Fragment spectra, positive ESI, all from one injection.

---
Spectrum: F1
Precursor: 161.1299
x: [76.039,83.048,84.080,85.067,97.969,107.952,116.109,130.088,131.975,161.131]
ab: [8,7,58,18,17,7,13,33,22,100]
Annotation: Neutral losses: CH5N to 130.088, CH3NO to 116.109. Low-mass fragments fit 84.080 C5H10N+, 76.039 C2H6NO2+. Often a marker: 84.080 (lysine or pipecolate immonium); isomers are possible. It comes off at 155 s.

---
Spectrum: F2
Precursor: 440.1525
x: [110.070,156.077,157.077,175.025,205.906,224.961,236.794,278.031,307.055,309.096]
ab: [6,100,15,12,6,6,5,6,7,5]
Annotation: Low-mass fragments fit 157.077 C10H9N2+, 156.077 C6H10N3O2+. It comes off at 102 s.

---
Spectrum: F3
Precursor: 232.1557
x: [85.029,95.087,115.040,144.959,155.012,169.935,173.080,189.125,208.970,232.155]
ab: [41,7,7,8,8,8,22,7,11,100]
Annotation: Tentative composition C11H22NO4+. A better scan would help confirm this. It comes off at 138 s.

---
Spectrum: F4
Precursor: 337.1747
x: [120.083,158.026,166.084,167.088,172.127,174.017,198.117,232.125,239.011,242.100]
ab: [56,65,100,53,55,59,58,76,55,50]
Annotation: No annotation. It comes off at 139 s.

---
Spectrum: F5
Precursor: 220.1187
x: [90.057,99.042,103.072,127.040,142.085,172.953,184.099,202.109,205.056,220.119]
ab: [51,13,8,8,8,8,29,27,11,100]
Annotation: The ion is C9H18NO5+. A better scan would help confirm this. It comes off at 141 s.

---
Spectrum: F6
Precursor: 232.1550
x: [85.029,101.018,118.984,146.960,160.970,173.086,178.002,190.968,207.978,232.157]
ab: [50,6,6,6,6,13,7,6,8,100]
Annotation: Low-mass fragments fit 85.029 C4H5O2+. It comes off at 140 s.

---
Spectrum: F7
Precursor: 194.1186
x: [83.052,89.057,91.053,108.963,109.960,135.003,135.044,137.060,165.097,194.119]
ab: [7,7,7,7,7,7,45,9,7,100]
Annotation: The ion is C11H16NO2+. A better scan would help confirm this. It comes off at 174 s.

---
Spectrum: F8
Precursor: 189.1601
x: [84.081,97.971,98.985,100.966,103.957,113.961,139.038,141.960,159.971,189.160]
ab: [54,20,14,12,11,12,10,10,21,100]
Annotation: Tentative composition C9H21N2O2+. It comes off at 123 s.

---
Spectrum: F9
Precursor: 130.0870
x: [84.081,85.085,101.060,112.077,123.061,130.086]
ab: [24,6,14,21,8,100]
annotation: ["C5H10N+ loss of CH2O2",null,"C5H9O2+ loss of CH3N","C6H10NO+ loss of H2O",null,"C6H12NO2+ (precursor)"]
Annotation: Tentative composition C6H12NO2+. A better scan would help confirm this. (p = 0.75). It comes off at 108 s.

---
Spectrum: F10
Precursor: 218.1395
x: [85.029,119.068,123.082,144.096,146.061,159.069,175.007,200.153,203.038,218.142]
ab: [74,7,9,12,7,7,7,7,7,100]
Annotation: Low-mass fragments fit 85.029 C4H5O2+. Ranked ion formulas (unconfirmed): C10H20NO4+ 0.27. It comes off at 93 s.

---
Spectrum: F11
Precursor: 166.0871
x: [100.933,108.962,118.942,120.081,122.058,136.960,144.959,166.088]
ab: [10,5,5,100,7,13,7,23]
annotation: [null,null,null,"C8H10N+ loss of CH2O2",null,null,null,"C9H12NO2+ (precursor)"]
Annotation: Tentative composition C9H12NO2+. (p = 0.62). It comes off at 97 s.
Structure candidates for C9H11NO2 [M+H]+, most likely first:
- 0.18 Phenylalanine, NC(Cc1ccccc1)C(=O)O
- 0.82 none of these

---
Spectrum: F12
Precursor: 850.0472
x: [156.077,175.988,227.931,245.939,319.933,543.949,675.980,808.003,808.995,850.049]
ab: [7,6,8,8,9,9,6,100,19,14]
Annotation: Neutral losses: C3H6 to 808.003. Low-mass fragments fit 156.077 C6H10N3O2+. It comes off at 105 s.

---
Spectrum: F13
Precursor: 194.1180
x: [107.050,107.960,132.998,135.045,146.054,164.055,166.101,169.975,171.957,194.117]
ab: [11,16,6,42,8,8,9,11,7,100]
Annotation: The ion is C11H16NO2+. It comes off at 175 s.

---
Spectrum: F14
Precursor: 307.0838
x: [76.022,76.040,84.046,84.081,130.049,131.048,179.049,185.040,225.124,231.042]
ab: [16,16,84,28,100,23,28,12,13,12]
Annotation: Low-mass fragments fit 84.081 C5H10N+, 84.046 C4H6NO+, 76.040 C2H6NO2+. Often a marker: 84.081 (lysine or pipecolate immonium), 84.046 (glutamate or glutamine fragment); isomers are possible. It comes off at 127 s.

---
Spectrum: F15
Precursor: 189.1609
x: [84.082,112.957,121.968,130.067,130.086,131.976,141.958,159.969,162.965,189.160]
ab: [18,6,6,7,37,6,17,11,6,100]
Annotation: Tentative composition C9H21N2O2+. A better scan would help confirm this. It comes off at 130 s.

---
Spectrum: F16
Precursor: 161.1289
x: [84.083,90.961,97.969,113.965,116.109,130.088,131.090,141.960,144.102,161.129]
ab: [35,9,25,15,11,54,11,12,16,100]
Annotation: The ion is C7H17N2O2+. It comes off at 153 s.

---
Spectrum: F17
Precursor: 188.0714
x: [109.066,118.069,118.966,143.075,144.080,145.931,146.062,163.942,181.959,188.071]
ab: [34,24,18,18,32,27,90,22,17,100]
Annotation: Tentative composition C11H10NO2+. Some main peaks are unassigned, so the spectrum may be mixed. It comes off at 173 s.

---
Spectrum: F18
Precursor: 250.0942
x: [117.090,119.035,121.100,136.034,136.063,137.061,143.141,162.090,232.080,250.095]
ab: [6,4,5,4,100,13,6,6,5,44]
annotation: [null,null,null,null,"C5H6N5+",null,null,null,null,"C10H12N5O3+ (precursor)"]
Annotation: C10H12N5O3+; most likely C10H11N5O3 as [M+H]+. No structure assigned. A better scan would help confirm this. (p = 0.71). It comes off at 115 s.

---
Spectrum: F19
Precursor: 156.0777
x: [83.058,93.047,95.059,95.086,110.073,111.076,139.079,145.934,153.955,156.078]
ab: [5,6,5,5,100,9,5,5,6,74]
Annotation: Neutral losses: CH2O2 to 110.073. Low-mass fragments fit 95.086 C7H11+. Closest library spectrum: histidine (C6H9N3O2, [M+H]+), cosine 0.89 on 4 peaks; too weak to name it. It comes off at 121 s.

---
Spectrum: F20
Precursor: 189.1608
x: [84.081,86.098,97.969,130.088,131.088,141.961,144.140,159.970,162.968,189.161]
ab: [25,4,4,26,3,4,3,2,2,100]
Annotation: Tentative composition C9H21N2O2+. A better scan would help confirm this. It comes off at 144 s.

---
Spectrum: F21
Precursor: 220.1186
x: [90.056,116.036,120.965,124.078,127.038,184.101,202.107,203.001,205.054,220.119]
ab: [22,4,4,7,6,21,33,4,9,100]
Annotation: The ion is C9H18NO5+. A better scan would help confirm this. It comes off at 142 s.

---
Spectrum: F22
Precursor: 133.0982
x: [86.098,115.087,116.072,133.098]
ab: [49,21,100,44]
annotation: [null,"C5H11N2O+ loss of H2O","C5H10NO2+ loss of NH3","C5H13N2O2+ (precursor)"]
Annotation: C5H13N2O2+; most likely C5H12N2O2 as [M+H]+. No structure assigned. (p = 0.81). It comes off at 92 s.

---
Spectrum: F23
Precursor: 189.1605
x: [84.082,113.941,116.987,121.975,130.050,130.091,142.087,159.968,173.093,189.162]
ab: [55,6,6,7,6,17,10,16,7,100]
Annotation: The ion is C9H21N2O2+. It comes off at 132 s.

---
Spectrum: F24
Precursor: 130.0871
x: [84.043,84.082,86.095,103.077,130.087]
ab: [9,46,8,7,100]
annotation: [null,"C5H10N+ loss of CH2O2",null,"C5H11O2+ loss of HCN","C6H12NO2+ (precursor)"]
Annotation: C6H12NO2+; most likely C6H11NO2 as [M+H]+. No structure assigned. A better scan would help confirm this. (p = 0.73). It comes off at 109 s.
Structure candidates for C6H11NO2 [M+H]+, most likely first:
- 0.14 Pipecolic acid, O=C(O)C1CCCCN1
- 0.03 N-Methyl-L-proline, CN1CCCC1C(=O)O
- 0.83 none of these

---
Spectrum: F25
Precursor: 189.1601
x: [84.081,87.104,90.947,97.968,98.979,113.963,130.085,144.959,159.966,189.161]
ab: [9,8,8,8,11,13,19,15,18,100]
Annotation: The ion is C9H21N2O2+. A better scan would help confirm this. It comes off at 120 s.

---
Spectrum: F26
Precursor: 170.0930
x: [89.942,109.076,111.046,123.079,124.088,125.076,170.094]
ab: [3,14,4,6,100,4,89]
annotation: [null,"C6H9N2+ loss of CH3NO2",null,null,"C6H10N3+ loss of CH2O2",null,"C7H12N3O2+ (precursor)"]
Annotation: [M+H]+ of C7H11N3O2; a weak lead is 1-Methyl-L-histidine, Cn1cnc(CC(N)C(=O)O)c1 or something close to it. Likely class: Carboxylic acids and derivatives. (p = 0.66). It comes off at 102 s.
Structure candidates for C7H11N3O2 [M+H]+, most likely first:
- 0.37 1-Methyl-L-histidine, Cn1cnc(CC(N)C(=O)O)c1
- 0.03 2-amino-3-(2-methyl-1H-imidazol-5-yl)propanoic acid, Cc1ncc(CC(N)C(=O)O)[nH]1
- 0.60 none of these

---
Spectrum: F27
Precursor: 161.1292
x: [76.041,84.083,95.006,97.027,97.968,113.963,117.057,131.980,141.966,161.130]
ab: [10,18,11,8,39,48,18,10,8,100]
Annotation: Tentative composition C7H17N2O2+. A better scan would help confirm this. Some main peaks are unassigned, so the spectrum may be mixed. It comes off at 149 s.

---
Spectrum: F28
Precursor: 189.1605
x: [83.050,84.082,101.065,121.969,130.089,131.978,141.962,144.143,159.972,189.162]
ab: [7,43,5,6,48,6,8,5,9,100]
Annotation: The ion is C9H21N2O2+. A better scan would help confirm this. It comes off at 129 s.

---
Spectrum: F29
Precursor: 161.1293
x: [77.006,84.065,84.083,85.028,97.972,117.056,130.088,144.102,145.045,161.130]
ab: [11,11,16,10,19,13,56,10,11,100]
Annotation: The ion is C7H17N2O2+. A better scan would help confirm this. Some main peaks are unassigned, so the spectrum may be mixed. It comes off at 150 s.

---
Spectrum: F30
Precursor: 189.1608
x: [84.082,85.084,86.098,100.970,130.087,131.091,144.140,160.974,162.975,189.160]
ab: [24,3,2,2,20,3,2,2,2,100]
annotation: ["C5H10N+",null,"C5H12N+",null,"C6H12NO2+ loss of C3H9N",null,"C8H18NO+ loss of CH3NO",null,null,"C9H21N2O2+ (precursor)"]
Annotation: Tentative composition C9H21N2O2+. A better scan would help confirm this. (p = 0.68). It comes off at 145 s.

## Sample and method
Sample origin: Mus musculus
Acquired on: maXis 4G
Preparation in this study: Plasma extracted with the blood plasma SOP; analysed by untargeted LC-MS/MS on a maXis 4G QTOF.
Group: germ-free mouse
Study: Nobel twin study blood plasma
